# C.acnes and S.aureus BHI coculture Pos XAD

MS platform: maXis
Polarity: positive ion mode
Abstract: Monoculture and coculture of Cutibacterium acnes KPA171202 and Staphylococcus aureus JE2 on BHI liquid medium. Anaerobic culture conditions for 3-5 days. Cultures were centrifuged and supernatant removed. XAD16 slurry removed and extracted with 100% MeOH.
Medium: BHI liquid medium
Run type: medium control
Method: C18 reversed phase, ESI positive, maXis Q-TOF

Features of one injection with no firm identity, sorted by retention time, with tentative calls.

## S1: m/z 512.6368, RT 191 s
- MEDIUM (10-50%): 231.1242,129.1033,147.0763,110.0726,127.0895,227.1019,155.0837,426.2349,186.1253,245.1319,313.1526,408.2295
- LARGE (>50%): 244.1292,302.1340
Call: By mass alone: 147.0763 C5H11N2O3+, 129.1033 C6H13N2O+.

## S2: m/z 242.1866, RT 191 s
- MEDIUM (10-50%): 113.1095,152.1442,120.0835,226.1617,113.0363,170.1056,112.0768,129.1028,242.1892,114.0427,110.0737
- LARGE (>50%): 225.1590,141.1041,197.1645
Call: By mass alone: 152.1442 C10H18N+, 129.1028 C6H13N2O+, 112.0768 C6H10NO+.

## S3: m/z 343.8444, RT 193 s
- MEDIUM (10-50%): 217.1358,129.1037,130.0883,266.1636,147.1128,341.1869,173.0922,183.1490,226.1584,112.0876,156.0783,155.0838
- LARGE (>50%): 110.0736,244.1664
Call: Not annotated.

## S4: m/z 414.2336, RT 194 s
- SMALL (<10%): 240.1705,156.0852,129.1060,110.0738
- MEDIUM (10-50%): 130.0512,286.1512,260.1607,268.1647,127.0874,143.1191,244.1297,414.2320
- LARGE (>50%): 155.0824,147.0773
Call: Tentatively CC(C)CC(NC(=O)CNC(=O)C1CCCN1)C(=O)NC(CCC(N)=O)C(=O)O or a related isomer (C18H31N5O6, [M+H]+). Class: Polypeptides.
Ranked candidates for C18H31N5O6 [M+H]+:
- 0.19 CC(C)CC(NC(=O)CNC(=O)C1CCCN1)C(=O)NC(CCC(N)=O)C(=O)O
- 0.05 CCC(C)C(NC(=O)CNC(=O)C1CCCN1)C(=O)NC(CCC(N)=O)C(=O)O (in silico)
- 0.76 something else
Peak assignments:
- 414.2320: C18H32N5O6+ (precursor)
- 286.1512: C11H20N5O4+
- 260.1607: C11H22N3O4+
- 244.1297: C10H18N3O4+
- 240.1705: C12H22N3O2+
- 155.0824: C7H11N2O2+
- 147.0773: C5H11N2O3+
- 143.1191: C7H15N2O+
- 130.0512: C5H8NO3+
- 127.0874: C6H11N2O+

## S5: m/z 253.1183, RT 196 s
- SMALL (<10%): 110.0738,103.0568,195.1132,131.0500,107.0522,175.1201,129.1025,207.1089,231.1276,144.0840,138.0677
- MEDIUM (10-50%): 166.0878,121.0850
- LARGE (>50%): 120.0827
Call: Composition C12H17N2O4+; not identified further. Some main peaks are unassigned, so the spectrum may be mixed.

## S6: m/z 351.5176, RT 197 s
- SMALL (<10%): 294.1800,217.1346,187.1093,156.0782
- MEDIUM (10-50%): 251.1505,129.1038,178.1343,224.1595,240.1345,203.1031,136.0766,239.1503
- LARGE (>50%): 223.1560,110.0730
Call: By mass alone: 136.0766 C8H10NO+.

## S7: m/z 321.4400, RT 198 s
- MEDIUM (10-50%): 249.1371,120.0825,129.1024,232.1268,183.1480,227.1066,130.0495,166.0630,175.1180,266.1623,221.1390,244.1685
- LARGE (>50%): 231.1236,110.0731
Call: Unassigned.

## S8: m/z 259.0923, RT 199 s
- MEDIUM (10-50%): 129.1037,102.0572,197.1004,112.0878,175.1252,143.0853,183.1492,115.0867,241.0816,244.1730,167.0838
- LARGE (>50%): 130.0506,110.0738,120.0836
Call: Composition C10H15N2O6+; not identified further.

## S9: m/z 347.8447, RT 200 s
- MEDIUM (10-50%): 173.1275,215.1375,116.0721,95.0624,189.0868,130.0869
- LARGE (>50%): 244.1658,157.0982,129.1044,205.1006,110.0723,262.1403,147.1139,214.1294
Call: By mass alone: 130.0869 C6H12NO2+.

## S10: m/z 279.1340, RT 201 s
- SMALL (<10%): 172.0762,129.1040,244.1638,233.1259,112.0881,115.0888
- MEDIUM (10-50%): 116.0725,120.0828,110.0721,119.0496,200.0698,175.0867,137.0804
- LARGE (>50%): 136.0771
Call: Ion C14H19N2O4+, likely [M+H]+ of C14H18N2O4; structure open. Class: Carboxylic acids and derivatives.
Ranked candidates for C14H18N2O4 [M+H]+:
- 0.10 tyrosyl-proline, NC(Cc1ccc(O)cc1)C(=O)N1CCCC1C(=O)O
- 0.04 C=CCC(NC(=O)C(N)Cc1ccc(O)cc1)C(=O)O
- 0.86 something else
Peak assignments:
- 175.0867: C10H11N2O+
- 172.0762: C11H10NO+
- 136.0771: C8H10NO+
- 119.0496: C8H7O+

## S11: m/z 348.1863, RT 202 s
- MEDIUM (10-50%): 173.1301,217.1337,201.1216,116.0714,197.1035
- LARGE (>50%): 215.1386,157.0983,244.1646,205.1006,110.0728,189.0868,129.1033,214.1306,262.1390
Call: By mass alone: 129.1033 C6H13N2O+, 116.0714 C5H10NO2+.

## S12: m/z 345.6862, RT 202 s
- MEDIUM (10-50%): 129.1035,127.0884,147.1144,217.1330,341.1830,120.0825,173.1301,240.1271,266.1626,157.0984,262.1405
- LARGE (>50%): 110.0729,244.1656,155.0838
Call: By mass alone: 129.1035 C6H13N2O+.

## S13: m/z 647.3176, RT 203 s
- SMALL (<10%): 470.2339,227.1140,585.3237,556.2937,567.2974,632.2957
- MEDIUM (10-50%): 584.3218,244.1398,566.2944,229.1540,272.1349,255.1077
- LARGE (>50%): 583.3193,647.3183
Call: Ion formula probably C26H47N8O9S+.
Peak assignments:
- 647.3183: C26H47N8O9S+ (precursor)
- 583.3193: C25H43N8O8+ (loss of CH4OS)
- 566.2944: C25H40N7O8+ (loss of CH7NOS)
- 556.2937: C24H42N7O6S+ (loss of C2H5NO3)
- 255.1077: C9H19O8+

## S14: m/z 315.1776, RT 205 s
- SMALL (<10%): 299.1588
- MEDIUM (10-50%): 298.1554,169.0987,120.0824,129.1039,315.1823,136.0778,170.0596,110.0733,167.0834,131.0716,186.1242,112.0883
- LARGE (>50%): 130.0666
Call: Not annotated.

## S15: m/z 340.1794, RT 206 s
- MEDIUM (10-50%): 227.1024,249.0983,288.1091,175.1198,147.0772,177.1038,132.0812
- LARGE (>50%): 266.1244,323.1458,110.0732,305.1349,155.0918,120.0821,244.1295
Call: By mass alone: 132.0812 C9H10N+.

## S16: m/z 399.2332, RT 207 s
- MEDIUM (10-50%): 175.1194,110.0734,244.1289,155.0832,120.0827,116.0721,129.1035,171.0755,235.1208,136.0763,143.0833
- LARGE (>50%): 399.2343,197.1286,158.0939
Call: Tentatively Pyroglutamylisoleucylarginine, CCC(C)C(NC(=O)C1CCC(=O)N1)C(=O)NC(CCCN=C(N)N)C(=O)O or a related isomer (C17H30N6O5, [M+H]+).
Peak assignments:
- 399.2343: C17H31N6O5+ (precursor)
- 197.1286: C10H17N2O2+
- 175.1194: C6H15N4O2+
- 171.0755: C5H9N5O2+•
- 136.0763: C8H10NO+
- 129.1035: C6H13N2O+

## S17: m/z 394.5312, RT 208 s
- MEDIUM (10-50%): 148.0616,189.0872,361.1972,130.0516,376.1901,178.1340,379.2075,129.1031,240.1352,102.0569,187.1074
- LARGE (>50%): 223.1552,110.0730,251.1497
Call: By mass alone: 129.1031 C6H13N2O+.

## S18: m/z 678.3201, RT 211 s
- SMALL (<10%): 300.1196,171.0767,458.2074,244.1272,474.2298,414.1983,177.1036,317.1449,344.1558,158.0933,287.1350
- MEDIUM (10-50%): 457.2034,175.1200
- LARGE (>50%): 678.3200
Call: By mass alone: 171.0767 C7H11N2O3+.

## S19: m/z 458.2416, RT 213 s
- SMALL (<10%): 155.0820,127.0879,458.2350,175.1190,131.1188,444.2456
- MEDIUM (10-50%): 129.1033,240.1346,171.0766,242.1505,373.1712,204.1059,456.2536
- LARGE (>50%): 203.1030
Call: By mass alone: 171.0766 C7H11N2O3+, 155.0820 C7H11N2O2+, 131.1188 C6H15N2O+, 129.1033 C6H13N2O+.

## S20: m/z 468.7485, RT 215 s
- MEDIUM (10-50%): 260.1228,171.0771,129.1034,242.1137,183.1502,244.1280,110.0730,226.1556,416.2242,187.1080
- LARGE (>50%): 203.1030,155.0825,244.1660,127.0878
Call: By mass alone: 171.0771 C7H11N2O3+, 129.1034 C6H13N2O+, 127.0878 C6H11N2O+.

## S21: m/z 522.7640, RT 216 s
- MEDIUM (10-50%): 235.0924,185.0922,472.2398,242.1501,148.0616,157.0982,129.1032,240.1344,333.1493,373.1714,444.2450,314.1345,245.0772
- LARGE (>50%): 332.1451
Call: By mass alone: 129.1032 C6H13N2O+.

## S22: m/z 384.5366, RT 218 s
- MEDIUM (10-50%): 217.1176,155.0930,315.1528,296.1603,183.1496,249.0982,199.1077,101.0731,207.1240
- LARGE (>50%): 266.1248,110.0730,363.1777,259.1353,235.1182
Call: By mass alone: 155.0930 C6H11N4O+.

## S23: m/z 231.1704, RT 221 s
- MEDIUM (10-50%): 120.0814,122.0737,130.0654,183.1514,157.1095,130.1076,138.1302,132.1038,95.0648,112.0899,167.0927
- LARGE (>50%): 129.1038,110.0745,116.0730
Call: Ion formula probably C11H23N2O3+. This scan alone may not settle the call. Some main peaks are unassigned, so the spectrum may be mixed.

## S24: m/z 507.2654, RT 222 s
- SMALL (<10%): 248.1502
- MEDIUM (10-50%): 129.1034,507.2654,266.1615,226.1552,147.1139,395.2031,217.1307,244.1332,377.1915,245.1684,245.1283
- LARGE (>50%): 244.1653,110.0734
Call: By mass alone: 129.1034 C6H13N2O+. Formula candidates: C21H39N4O10+ 0.09.

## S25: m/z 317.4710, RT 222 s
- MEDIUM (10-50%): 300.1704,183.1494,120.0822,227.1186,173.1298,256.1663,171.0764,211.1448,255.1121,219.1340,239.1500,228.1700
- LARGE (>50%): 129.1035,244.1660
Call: Not annotated.

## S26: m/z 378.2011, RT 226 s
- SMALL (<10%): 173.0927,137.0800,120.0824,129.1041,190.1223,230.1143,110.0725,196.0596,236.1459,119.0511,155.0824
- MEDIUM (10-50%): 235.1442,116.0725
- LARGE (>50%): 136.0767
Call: [M+H]+ of C19H27N3O5; probably Tyr-Val-Pro, CC(C)C(NC(=O)C(N)Cc1ccc(O)cc1)C(=O)N1CCCC1C(=O)O or a near isomer. Class: Carboxylic acids and derivatives.
Ranked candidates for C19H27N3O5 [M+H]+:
- 0.77 Tyr-Val-Pro, CC(C)C(NC(=O)C(N)Cc1ccc(O)cc1)C(=O)N1CCCC1C(=O)O
- 0.23 something else
Peak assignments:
- 235.1442: C13H19N2O2+
- 230.1143: C9H16N3O4+
- 173.0927: C7H13N2O3+
- 136.0767: C8H10NO+

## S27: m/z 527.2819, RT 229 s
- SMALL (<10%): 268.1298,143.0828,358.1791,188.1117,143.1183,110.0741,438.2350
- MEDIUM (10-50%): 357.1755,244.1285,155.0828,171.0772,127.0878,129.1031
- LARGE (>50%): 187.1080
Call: Ion C23H39N6O8+, likely [M+H]+ of C23H38N6O8; structure open.
Peak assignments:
- 438.2350: C20H32N5O6+ (loss of C3H7NO2)
- 357.1755: C10H25N6O8+
- 268.1298: C12H18N3O4+
- 244.1285: C8H16N6O3+•
- 187.1080: C8H15N2O3+
- 171.0772: C7H11N2O3+
- 155.0828: C7H11N2O2+
- 143.1183: C7H15N2O+
- 143.0828: C6H11N2O2+
- 129.1031: C6H13N2O+
- 127.0878: C6H11N2O+

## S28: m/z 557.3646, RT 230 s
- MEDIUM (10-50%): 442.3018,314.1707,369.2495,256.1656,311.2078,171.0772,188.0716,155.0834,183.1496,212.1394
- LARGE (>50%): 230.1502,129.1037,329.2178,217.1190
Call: Tentatively CCC(C)C(NC(=O)C(NC(=O)C(CCCCN)NC(=O)C(N)C(C)O)C(C)C)C(=O)N1CCCC1C(=O)O or a related isomer (C26H48N6O7, [M+H]+).
Ranked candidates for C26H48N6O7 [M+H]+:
- 0.35 CCC(C)C(NC(=O)C(NC(=O)C(CCCCN)NC(=O)C(N)C(C)O)C(C)C)C(=O)N1CCCC1C(=O)O
- 0.65 something else
Peak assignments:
- 442.3018: C21H40N5O5+
- 369.2495: C18H33N4O4+
- 329.2178: C15H29N4O4+
- 256.1656: C12H22N3O3+
- 230.1502: C10H20N3O3+
- 217.1190: C9H17N2O4+
- 212.1394: C10H18N3O2+
- 188.0716: C11H10NO2+
- 183.1496: C10H19N2O+
- 171.0772: C7H11N2O3+

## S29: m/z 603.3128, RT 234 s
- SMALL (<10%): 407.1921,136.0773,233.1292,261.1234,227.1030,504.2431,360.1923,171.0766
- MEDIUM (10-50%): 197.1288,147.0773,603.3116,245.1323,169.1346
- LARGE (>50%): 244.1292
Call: [M+H]+ of C29H42N6O8; probably CC(C)C(N)C(=O)N1CCCC1C(=O)NC(Cc1ccc(O)cc1)C(=O)N1CCCC1C(=O)NC(CCC(N)=O)C(=O)O or a near isomer. Class: Polypeptides.
Ranked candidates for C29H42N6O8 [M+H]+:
- 0.77 CC(C)C(N)C(=O)N1CCCC1C(=O)NC(Cc1ccc(O)cc1)C(=O)N1CCCC1C(=O)NC(CCC(N)=O)C(=O)O
- 0.23 something else
Peak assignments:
- 603.3116: C29H43N6O8+ (precursor)
- 407.1921: C19H27N4O6+
- 360.1923: C19H26N3O4+
- 261.1234: C14H17N2O3+
- 244.1292: C10H18N3O4+
- 233.1292: C13H17N2O2+
- 227.1030: C10H15N2O4+
- 197.1288: C10H17N2O2+
- 169.1346: C9H17N2O+
- 147.0773: C5H11N2O3+
